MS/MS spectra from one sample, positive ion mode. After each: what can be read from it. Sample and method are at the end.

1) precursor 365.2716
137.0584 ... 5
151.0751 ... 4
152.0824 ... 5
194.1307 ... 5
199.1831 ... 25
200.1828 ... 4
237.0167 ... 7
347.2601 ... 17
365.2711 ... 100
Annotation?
Tentative composition C22H37O4+. This scan alone may not settle the call. RT 400 s.
Assigned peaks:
137.0584: C8H9O2+
151.0751: C9H11O2+
347.2601: C22H35O3+ (H2O lost)
365.2711: C22H37O4+ (precursor)

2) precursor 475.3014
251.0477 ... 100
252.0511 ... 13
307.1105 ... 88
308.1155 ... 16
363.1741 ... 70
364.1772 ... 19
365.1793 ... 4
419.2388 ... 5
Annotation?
Tentative composition C28H44O4P+. This scan alone may not settle the call. RT 481 s.
Assigned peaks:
307.1105: C16H20O4P+ (C12H24 lost)
363.1741: C20H28O4P+ (C8H16 lost)
Ranked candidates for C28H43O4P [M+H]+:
bis(2,4-ditert-butylphenyl) hydrogen phosphate, CC(C)(C)c1ccc(OP(=O)(O)Oc2ccc(C(C)(C)C)cc2C(C)(C)C)c(C(C)(C)C)c1: 0.24
bis(2,6-ditert-butylphenyl) hydrogen phosphate, CC(C)(C)c1cccc(C(C)(C)C)c1OP(=O)(O)Oc1c(C(C)(C)C)cccc1C(C)(C)C: 0.04
other: 0.72

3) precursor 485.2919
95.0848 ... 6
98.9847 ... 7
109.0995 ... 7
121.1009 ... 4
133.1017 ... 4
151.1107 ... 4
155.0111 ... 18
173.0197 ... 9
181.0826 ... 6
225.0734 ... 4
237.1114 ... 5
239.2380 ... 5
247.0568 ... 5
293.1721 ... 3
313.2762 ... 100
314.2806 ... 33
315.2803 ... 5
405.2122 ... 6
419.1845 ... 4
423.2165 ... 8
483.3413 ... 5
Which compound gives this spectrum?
Tentative composition C22H46O9P+. This scan alone may not settle the call. RT 406 s.

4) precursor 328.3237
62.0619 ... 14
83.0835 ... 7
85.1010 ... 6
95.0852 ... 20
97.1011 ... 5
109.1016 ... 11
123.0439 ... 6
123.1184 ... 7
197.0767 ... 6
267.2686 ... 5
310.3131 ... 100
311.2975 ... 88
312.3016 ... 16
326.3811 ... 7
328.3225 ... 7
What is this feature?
The ion is C20H42NO2+. RT 487 s.

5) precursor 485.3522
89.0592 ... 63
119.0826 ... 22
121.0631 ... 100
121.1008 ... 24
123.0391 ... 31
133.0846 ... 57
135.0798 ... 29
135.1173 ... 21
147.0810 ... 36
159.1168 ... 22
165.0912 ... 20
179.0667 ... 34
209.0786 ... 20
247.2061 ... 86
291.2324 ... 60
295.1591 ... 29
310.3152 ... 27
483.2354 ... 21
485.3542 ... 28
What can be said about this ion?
Likely formula C27H48O7 ([M+H]+, ion C27H49O7+). This scan alone may not settle the call. RT 427 s.
Assigned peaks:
121.0631: C8H9O+
121.1008: C9H13+
135.0798: C9H11O+
135.1173: C10H15+
147.0810: C10H11O+
159.1168: C12H15+
165.0912: C10H13O2+
209.0786: C11H13O4+
247.2061: C17H27O+
291.2324: C19H31O2+ (C8H18O5 lost)
Ranked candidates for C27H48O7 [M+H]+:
CCCCCCCCCc1ccc(OCCOCCOCCOCCOCCOCCO)cc1: 0.34
CCCCCCCCCc1ccccc1OCCOCCOCCOCCOCCOCCO: 0.04
other: 0.62

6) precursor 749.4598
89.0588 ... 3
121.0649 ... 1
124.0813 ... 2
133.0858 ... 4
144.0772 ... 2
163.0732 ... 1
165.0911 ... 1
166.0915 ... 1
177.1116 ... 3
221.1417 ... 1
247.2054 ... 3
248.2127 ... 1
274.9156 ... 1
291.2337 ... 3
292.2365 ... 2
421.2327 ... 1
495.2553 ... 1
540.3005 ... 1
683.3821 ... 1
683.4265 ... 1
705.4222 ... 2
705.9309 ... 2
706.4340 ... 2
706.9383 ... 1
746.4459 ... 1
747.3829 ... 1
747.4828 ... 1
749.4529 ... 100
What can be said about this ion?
Tentative composition C34H69O17+. This scan alone may not settle the call. RT 414 s.
Assigned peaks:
89.0588: C4H9O2+
121.0649: C8H9O+
133.0858: C6H13O3+
163.0732: C10H11O2+
165.0911: C10H13O2+
177.1116: C8H17O4+
247.2054: C17H27O+
291.2337: C19H31O2+
683.3821: C32H59O15+ (C2H10O2 lost)
683.4265: C33H63O14+ (CH6O3 lost)
705.4222: C32H65O16+ (C2H4O lost)
749.4529: C34H69O17+ (precursor)
Ranked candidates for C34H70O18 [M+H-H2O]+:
HO-PEG17-OH, OCCOCCOCCOCCOCCOCCOCCOCCOCCOCCOCCOCCOCCOCCOCCOCCOCCO: 0.30
other: 0.70

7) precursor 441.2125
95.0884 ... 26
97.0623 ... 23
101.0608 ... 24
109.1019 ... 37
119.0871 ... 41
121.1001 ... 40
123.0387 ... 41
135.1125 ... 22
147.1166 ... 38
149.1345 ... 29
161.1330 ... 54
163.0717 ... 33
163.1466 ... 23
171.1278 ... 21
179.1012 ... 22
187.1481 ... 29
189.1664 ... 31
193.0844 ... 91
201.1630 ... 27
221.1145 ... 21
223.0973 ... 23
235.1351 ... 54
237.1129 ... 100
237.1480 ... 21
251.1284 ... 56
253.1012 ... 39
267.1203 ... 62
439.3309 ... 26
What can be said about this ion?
Tentative composition C20H34NaO9+. This scan alone may not settle the call. RT 457 s.
Assigned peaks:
97.0623: C4H10NaO+
101.0608: C5H9O2+
109.1019: C8H13+
147.1166: C11H15+
161.1330: C12H17+
163.0717: C8H12NaO2+
187.1481: C14H19+
201.1630: C15H21+
223.0973: C12H15O4+
237.1129: C13H17O4+
237.1480: C14H21O3+
251.1284: C14H19O4+ (C6H15NaO5 lost)
253.1012: C11H18NaO5+ (C9H16O4 lost)

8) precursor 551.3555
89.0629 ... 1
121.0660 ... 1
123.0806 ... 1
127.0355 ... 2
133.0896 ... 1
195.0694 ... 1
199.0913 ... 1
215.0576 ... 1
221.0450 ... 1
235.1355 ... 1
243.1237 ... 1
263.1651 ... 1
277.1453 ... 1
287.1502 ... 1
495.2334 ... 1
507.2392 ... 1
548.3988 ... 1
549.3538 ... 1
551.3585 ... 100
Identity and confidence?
Likely formula C29H52O8 ([M+Na]+, ion C29H52NaO8+). Class: Benzene and substituted derivatives. This scan alone may not settle the call. RT 419 s.
Assigned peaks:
121.0660: C8H9O+
123.0806: C8H11O+
127.0355: C4H8NaO3+
199.0913: C8H16NaO4+
221.0450: C11H9O5+
243.1237: C12H19O5+
263.1651: C16H23O3+
277.1453: C16H21O4+
287.1502: C14H23O6+
Ranked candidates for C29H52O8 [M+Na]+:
CCCCCCC(C)(C)c1ccc(OCCOCCOCCOCCOCCOCCOCCO)cc1: 0.36
CCC(C)(C)CC(C)(C)c1ccc(OCCOCCOCCOCCOCCOCCOCCO)cc1 (in silico): 0.03
other: 0.61

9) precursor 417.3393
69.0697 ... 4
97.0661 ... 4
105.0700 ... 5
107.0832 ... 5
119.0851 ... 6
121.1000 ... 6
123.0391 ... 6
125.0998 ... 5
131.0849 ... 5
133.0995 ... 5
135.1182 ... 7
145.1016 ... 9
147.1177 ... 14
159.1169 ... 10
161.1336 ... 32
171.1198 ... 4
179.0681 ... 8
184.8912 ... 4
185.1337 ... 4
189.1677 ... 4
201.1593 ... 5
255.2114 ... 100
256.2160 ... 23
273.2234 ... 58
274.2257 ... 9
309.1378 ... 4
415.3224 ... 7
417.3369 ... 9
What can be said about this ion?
Likely Tigogenin, CC1CCC2(OC1)OC1CC3C4CCC5CC(O)CCC5(C)C4CCC3(C)C1C2C or a close isomer (C27H44O3, [M+H]+). RT 509 s.
Assigned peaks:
105.0700: C8H9+
107.0832: C8H11+
119.0851: C9H11+
121.1000: C9H13+
131.0849: C10H11+
133.0995: C10H13+
145.1016: C11H13+
147.1177: C11H15+
159.1169: C12H15+
161.1336: C12H17+
179.0681: C10H11O3+
255.2114: C19H27+ (C8H18O3 lost)
417.3369: C27H45O3+ (precursor)
Ranked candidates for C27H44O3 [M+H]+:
Tigogenin, CC1CCC2(OC1)OC1CC3C4CCC5CC(O)CCC5(C)C4CCC3(C)C1C2C: 0.28
CC1CCC2(OC1)OC1CC3C4CCC5CCCCC5(C)C4CC(O)C3(C)C1C2C: 0.07
CC1CCC2(OC1)OC1CC3C4CCC5CCC(O)CC5(C)C4CCC3(C)C1C2C: 0.06
CC1=C(CCC(C)CO)OC2CC3C4CCC5CC(O)CCC5(C)C4CCC3(C)C12: 0.06
CC1COC(C2OC3CC4C5CCC6CC(O)CCC6(C)C5CCC4(C)C3C2C)C1: 0.04
other: 0.49

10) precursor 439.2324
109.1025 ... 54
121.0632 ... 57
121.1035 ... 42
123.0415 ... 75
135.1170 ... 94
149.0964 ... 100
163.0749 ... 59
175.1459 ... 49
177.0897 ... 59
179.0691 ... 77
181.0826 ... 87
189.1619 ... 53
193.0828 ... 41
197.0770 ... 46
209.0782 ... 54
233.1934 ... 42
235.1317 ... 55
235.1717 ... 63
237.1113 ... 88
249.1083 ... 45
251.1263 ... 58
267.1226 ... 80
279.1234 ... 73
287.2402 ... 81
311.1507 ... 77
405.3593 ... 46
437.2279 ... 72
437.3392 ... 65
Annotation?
Tentative composition C23H35O8+. RT 524 s.
Assigned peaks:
109.1025: C8H13+
121.0632: C8H9O+
135.1170: C10H15+
149.0964: C10H13O+
163.0749: C10H11O2+
175.1459: C13H19+
177.0897: C11H13O2+
179.0691: C10H11O3+
189.1619: C14H21+
193.0828: C11H13O3+
209.0782: C11H13O4+
235.1317: C14H19O3+
237.1113: C13H17O4+
249.1083: C14H17O4+ (C9H18O4 lost)
251.1263: C14H19O4+ (C9H16O4 lost)
267.1226: C14H19O5+ (C9H16O3 lost)
279.1234: C15H19O5+ (C8H16O3 lost)
311.1507: C16H23O6+ (C7H12O2 lost)
Ranked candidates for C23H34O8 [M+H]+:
CC1CCC2C(C)C(OC(=O)C3CCCC(C(=O)O)C3)OC3OC4(C)CCC1C32OO4: 0.19
other: 0.81

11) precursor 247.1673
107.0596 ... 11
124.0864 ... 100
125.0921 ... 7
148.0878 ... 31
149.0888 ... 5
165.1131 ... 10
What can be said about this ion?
Tentative composition C12H19N6+. RT 519 s.
Assigned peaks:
107.0596: C6H7N2+ (C6H12N4 lost)
124.0864: C6H10N3+ (C6H9N3 lost)
148.0878: C8H10N3+ (C4H9N3 lost)
165.1131: C8H13N4+ (C4H6N2 lost)

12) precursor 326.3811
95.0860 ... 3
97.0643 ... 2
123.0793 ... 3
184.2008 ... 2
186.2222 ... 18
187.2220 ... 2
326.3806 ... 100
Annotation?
Likely Didecyl-dimethylammonium, CCCCCCCCCC[N+](C)(C)CCCCCCCCCC or a close isomer (C22H48N, [M]+). Class: Organonitrogen compounds. This scan alone may not settle the call. RT 450 s.
Assigned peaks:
186.2222: C12H28N+ (C10H20 lost)
Ranked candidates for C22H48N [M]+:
Didecyl-dimethylammonium, CCCCCCCCCC[N+](C)(C)CCCCCCCCCC: 0.31
other: 0.69

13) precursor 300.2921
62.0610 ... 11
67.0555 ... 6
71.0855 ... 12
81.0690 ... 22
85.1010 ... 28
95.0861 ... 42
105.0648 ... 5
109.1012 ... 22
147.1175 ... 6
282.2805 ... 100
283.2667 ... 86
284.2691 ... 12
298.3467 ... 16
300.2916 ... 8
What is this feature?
Likely Palmitoylethanolamide, CCCCCCCCCCCCCCCC(=O)NCCO or a close isomer (C18H37NO2, [M+H]+). Class: Organonitrogen compounds. RT 445 s.
Assigned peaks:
62.0610: C2H8NO+
67.0555: C5H7+
71.0855: C5H11+
81.0690: C6H9+
85.1010: C6H13+
95.0861: C7H11+
109.1012: C8H13+ (C10H25NO2 lost)
147.1175: C11H15+ (C7H23NO2 lost)
282.2805: C18H36NO+ (H2O lost)
300.2916: C18H38NO2+ (precursor)
Ranked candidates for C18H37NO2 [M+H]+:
Palmitoylethanolamide, CCCCCCCCCCCCCCCC(=O)NCCO: 0.73
2-aminoethyl hexadecanoate, CCCCCCCCCCCCCCCC(=O)OCCN: 0.04
other: 0.23

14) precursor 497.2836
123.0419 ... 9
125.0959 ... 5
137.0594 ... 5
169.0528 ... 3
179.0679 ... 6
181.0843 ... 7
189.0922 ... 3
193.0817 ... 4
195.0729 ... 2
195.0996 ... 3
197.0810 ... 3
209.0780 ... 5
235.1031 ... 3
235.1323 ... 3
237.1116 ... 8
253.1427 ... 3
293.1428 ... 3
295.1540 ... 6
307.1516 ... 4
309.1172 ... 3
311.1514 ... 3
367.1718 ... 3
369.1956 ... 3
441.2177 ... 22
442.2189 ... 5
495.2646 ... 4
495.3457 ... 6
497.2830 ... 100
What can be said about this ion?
[M+H]+ of C24H40N4O5S; best candidate, uncertain: Cc1c(C)c(S(=O)(=O)NC(N)=NCCCC(N)C(=O)OC(C)(C)C)c(C)c2c1OC(C)(C)CC2. This scan alone may not settle the call. RT 481 s.
Assigned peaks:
125.0959: C8H13O+
137.0594: C8H9O2+
181.0843: C10H13O3+
193.0817: C6H13N2O5+
195.0729: C4H11N4O5+
195.0996: C11H15O3+
235.1031: C7H15N4O5+
235.1323: C14H19O3+
311.1514: C14H23N4O2S+ (C10H18O3 lost)
441.2177: C20H33N4O5S+ (C4H8 lost)
497.2830: C24H41N4O5S+ (precursor)
Ranked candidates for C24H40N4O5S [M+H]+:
Cc1c(C)c(S(=O)(=O)NC(N)=NCCCC(N)C(=O)OC(C)(C)C)c(C)c2c1OC(C)(C)CC2: 0.52
other: 0.48

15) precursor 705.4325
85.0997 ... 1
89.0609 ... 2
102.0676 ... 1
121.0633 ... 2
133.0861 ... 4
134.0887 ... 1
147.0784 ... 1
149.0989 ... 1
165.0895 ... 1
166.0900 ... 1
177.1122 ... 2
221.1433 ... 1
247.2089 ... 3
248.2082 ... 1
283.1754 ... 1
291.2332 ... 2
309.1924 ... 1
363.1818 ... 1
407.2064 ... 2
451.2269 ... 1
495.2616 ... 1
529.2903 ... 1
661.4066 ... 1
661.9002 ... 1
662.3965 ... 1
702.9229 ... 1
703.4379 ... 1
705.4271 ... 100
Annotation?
Tentative composition C32H65O16+. This scan alone may not settle the call. RT 415 s.

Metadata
Organism: Ceratotherium simum simum
Mass spectrometer: maXis
Preparation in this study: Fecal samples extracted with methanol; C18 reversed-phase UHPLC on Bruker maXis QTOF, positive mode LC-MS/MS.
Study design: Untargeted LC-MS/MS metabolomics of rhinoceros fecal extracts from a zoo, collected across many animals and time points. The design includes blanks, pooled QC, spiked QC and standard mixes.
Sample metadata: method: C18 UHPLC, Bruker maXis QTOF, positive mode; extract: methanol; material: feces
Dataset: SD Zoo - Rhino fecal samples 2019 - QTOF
